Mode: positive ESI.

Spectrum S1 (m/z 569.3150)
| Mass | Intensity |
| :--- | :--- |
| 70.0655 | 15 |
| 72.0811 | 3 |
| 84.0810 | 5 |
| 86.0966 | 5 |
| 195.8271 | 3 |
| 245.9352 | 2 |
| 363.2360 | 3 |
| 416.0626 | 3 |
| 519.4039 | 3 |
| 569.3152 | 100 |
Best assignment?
By mass alone: 86.0966 C5H12N+, 84.0810 C5H10N+, 72.0811 C4H10N+, 70.0655 C4H8N+. Often a marker: 86.0966 (leucine or isoleucine immonium), 84.0810 (lysine or pipecolate immonium), 70.0655 (proline immonium); isomers are possible. Observed at 3.0 min.

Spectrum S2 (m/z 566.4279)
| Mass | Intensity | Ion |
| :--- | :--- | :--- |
| 96.0808 | 28 | C6H10N+ |
| 113.1074 | 12 | C6H13N2+ |
| 114.0914 | 100 | C6H12NO+ |
| 209.1650 | 66 | C12H21N2O+ |
| 226.1917 | 20 | C12H24N3O+ |
| 228.1596 | 25 | C12H22NO3+ |
| 322.2489 | 37 | C18H32N3O2+ |
| 435.3329 | 22 | C24H43N4O3+ |
| 548.4174 | 29 | C30H54N5O4+ |
| 566.4282 | 59 | C30H56N5O5+ precursor |
What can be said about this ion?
Tentatively O=C1CCCCCNC(=O)CCCCCNC(=O)CCCCCNC(=O)CCCCCNC(=O)CCCCCN1 (C30H55N5O5, [M+H]+). Observed at 3.2 min.
Chance of each structure for C30H55N5O5 [M+H]+: 58% O=C1CCCCCNC(=O)CCCCCNC(=O)CCCCCNC(=O)CCCCCNC(=O)CCCCCN1; 42% not listed

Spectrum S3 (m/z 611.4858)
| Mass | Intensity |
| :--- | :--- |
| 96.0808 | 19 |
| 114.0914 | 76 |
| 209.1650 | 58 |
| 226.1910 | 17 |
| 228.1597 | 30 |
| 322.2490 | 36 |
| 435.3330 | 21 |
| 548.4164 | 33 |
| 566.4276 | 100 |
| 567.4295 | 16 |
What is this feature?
Precursor loses C2H7N to 566.4276. By mass alone: 114.0914 C6H12NO+, 96.0808 C6H10N+. Observed at 3.2 min.

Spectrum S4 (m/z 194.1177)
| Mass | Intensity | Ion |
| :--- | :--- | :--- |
| 58.0656 | 23 | C3H8N+ |
| 84.9598 | 5 |  |
| 107.0492 | 3 | C7H7O+ |
| 130.9667 | 3 |  |
| 135.0441 | 62 | C8H7O2+ |
| 136.0473 | 2 |  |
| 137.0975 | 1 |  |
| 148.9770 | 4 |  |
| 194.1176 | 100 | C11H16NO2+ precursor |
Which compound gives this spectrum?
Tentatively (4-carboxyphenyl)methyl-trimethylazanium, C[N+](C)(C)Cc1ccc(C(=O)O)cc1 (C11H16NO2, [M]+). Observed at 3.2 min.
Chance of each structure for C11H16NO2 [M]+: 57% (4-carboxyphenyl)methyl-trimethylazanium, C[N+](C)(C)Cc1ccc(C(=O)O)cc1; 6% (3-carboxyphenyl)methyl-trimethylazanium, C[N+](C)(C)Cc1cccc(C(=O)O)c1; 37% not listed

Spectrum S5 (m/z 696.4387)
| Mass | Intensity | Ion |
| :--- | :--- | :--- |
| 70.0655 | 3 |  |
| 87.0440 | 15 | C4H7O2+ |
| 89.0598 | 100 | C4H9O2+ (piece *CCOCCO) |
| 128.8920 | 2 |  |
| 131.0704 | 3 |  |
| 133.0859 | 55 | C6H13O3+ (piece *CCOCCOCCO) |
| 149.8825 | 2 |  |
| 175.0971 | 3 |  |
| 177.1123 | 16 | C8H17O4+ (piece *CCOCCOCCOCCO) |
| 606.8989 | 3 |  |
Annotation?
[M+NH4]+ of C30H62O16, probably HO-PEG15-OH, OCCOCCOCCOCCOCCOCCOCCOCCOCCOCCOCCOCCOCCOCCOCCO. Observed at 3.2 min.
Chance of each structure for C30H62O16 [M+NH4]+: 89% HO-PEG15-OH, OCCOCCOCCOCCOCCOCCOCCOCCOCCOCCOCCOCCOCCOCCOCCO; 11% not listed

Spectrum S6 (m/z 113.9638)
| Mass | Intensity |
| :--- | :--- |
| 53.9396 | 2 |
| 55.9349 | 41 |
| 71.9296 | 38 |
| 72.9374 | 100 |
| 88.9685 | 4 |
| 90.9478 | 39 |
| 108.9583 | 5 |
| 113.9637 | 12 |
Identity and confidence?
Reads as inorganic or metal-containing ion. Observed at 3.2 min.

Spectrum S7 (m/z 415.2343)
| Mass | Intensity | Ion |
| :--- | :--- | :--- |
| 70.0655 | 100 | C4H8N+ |
| 86.0966 | 14 | C5H12N+ |
| 159.0918 | 4 | C10H11N2+ |
| 183.1493 | 77 | C10H19N2O+ |
| 184.1519 | 2 |  |
| 188.0705 | 17 | C11H10NO2+ |
| 205.0972 | 11 | C11H13N2O2+ |
| 211.1442 | 34 | C11H19N2O2+ |
| 318.1815 | 10 | C17H24N3O3+ |
| 415.2365 | 4 | C22H31N4O4+ precursor |
Annotation?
Tentatively CCC(C)C(NC(=O)C1CCCN1)C(=O)NC(Cc1c[nH]c2ccccc12)C(=O)O or a related isomer (C22H30N4O4, [M+H]+). Observed at 3.3 min.
Chance of each structure for C22H30N4O4 [M+H]+: 23% CC(C)CC(NC(=O)C1CCCN1)C(=O)NC(Cc1c[nH]c2ccccc12)C(=O)O; 10% CCC(C)C(NC(=O)C1CCCN1)C(=O)NC(Cc1c[nH]c2ccccc12)C(=O)O; 67% not listed

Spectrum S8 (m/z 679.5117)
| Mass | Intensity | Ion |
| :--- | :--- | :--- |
| 96.0808 | 24 | C6H10N+ |
| 113.1073 | 11 | C6H13N2+ |
| 114.0914 | 100 | C6H12NO+ |
| 209.1650 | 53 | C12H21N2O+ |
| 226.1915 | 17 | C12H24N3O+ |
| 227.1755 | 10 | C12H23N2O2+ |
| 228.1596 | 30 | C12H22NO3+ |
| 322.2492 | 22 | C18H32N3O2+ |
| 341.2440 | 8 | C18H33N2O4+ |
| 679.5099 | 14 | C36H67N6O6+ precursor |
Identity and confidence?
Tentatively O=C1CCCCCNC(=O)CCCCCNC(=O)CCCCCNC(=O)CCCCCNC(=O)CCCCCNC(=O)CCCCCN1 (C36H66N6O6, [M+H]+). Observed at 3.3 min.
Chance of each structure for C36H66N6O6 [M+H]+: 63% O=C1CCCCCNC(=O)CCCCCNC(=O)CCCCCNC(=O)CCCCCNC(=O)CCCCCNC(=O)CCCCCN1; 37% not listed

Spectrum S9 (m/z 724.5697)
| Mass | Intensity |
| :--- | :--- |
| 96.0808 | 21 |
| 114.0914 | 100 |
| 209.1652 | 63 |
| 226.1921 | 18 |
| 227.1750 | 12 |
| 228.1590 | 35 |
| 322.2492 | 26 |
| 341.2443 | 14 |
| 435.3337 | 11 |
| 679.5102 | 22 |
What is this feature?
By mass alone: 114.0914 C6H12NO+, 96.0808 C6H10N+. Observed at 3.4 min.

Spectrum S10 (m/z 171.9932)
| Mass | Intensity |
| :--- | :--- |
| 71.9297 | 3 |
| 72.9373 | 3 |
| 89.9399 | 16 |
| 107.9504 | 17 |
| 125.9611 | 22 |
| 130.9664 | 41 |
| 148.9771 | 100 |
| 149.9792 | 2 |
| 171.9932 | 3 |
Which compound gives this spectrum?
Reads as inorganic or metal-containing ion. Observed at 3.4 min.

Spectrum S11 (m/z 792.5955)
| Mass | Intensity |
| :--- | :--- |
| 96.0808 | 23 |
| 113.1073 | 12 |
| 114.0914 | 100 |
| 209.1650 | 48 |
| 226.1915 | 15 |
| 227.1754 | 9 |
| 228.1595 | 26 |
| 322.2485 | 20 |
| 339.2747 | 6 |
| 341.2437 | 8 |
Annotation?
By mass alone: 114.0914 C6H12NO+, 113.1073 C6H13N2+, 96.0808 C6H10N+. Observed at 3.5 min.

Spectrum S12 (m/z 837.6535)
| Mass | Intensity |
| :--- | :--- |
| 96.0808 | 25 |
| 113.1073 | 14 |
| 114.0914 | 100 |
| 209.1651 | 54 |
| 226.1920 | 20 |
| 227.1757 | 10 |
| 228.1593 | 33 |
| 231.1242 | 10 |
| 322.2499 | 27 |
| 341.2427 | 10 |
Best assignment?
By mass alone: 114.0914 C6H12NO+, 113.1073 C6H13N2+, 96.0808 C6H10N+. Observed at 3.5 min.

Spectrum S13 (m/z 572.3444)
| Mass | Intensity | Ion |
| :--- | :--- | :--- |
| 70.0655 | 100 | C4H8N+ |
| 72.0811 | 17 | C4H10N+ |
| 98.0599 | 11 | C5H8NO+ |
| 120.0810 | 12 | C8H10N+ |
| 126.0550 | 10 | C6H8NO2+ |
| 169.1335 | 32 | C9H17N2O+ |
| 197.1285 | 27 | C10H17N2O2+ |
| 217.1339 | 19 | C13H17N2O+ |
| 245.1287 | 12 | C14H17N2O2+ |
| 473.2766 | 18 | C25H37N4O5+ |
Annotation?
Tentatively CC(C)CC(NC(=O)C(Cc1ccccc1)NC(=O)C1CCCN1C(=O)C1CCCN1C(=O)C(N)C(C)C)C(=O)O or a related isomer (C30H45N5O6, [M+H]+). Observed at 3.5 min.
Chance of each structure for C30H45N5O6 [M+H]+: 60% CC(C)CC(NC(=O)C(Cc1ccccc1)NC(=O)C1CCCN1C(=O)C1CCCN1C(=O)C(N)C(C)C)C(=O)O; 40% not listed

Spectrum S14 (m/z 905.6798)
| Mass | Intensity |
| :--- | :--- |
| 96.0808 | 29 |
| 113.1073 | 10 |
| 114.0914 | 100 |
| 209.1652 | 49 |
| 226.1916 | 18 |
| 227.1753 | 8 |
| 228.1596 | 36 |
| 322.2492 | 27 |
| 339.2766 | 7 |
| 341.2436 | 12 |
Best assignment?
By mass alone: 114.0914 C6H12NO+, 113.1073 C6H13N2+, 96.0808 C6H10N+. Observed at 3.6 min.

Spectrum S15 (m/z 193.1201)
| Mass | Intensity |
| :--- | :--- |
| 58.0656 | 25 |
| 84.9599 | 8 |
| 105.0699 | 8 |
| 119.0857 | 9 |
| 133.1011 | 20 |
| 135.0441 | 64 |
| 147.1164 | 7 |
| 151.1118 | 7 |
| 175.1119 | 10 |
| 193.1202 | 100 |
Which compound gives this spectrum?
By mass alone: 151.1118 C10H15O+, 119.0857 C9H11+, 58.0656 C3H8N+. Observed at 3.6 min.

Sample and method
Species: Pseudomonas psychrophila
Instrument: Q Exactive
Preparation in this study: Bacterial SPE extracts; C18 reversed-phase UHPLC, Thermo Q Exactive, positive polarity LC-MS/MS.
Run details: method: C18 RP, positive, Q Exactive
Data set: Pseudomonas psychrophila strain JB418 W and M
